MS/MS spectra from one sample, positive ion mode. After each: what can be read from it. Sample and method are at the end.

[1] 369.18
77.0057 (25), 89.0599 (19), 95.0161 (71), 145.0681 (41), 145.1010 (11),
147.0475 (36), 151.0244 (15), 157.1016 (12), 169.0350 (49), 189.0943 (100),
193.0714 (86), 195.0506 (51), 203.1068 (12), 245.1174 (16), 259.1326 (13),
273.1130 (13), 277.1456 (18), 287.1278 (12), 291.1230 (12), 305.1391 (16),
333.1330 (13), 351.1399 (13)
Small ions: 157.1016 C12H13+, 145.1010 C11H13+, 89.0599 C4H9O2+. Possible markers: 89.0599 (polyethylene glycol unit). Elutes at 329 s.

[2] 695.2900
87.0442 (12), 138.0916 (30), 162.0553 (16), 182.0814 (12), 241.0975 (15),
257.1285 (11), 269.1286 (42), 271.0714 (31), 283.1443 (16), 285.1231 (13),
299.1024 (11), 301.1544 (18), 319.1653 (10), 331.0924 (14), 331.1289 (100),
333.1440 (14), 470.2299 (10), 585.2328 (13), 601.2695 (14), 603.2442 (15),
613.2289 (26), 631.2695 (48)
Small ions: 138.0916 C8H12NO+, 87.0442 C4H7O2+. Elutes at 330 s.

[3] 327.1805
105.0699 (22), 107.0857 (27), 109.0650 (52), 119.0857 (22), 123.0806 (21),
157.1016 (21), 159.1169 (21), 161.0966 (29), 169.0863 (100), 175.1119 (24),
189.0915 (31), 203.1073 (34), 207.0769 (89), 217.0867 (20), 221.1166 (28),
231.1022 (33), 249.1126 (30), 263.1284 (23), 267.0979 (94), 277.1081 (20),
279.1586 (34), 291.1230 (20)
Small ions: 169.0863 C9H13O3+, 159.1169 C12H15+, 123.0806 C8H11O+, 119.0857 C9H11+, 109.0650 C7H9O+, 107.0857 C8H11+, 105.0699 C8H9+. Elutes at 333 s.

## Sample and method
Source given for the study: environmental samples
Instrument: Q Exactive
Study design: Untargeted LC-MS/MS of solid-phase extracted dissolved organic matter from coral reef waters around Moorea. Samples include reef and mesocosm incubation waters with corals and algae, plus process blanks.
Extract: solid-phase extraction (PPL)
Material: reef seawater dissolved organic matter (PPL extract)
Setting: coral reef, Moorea
Title: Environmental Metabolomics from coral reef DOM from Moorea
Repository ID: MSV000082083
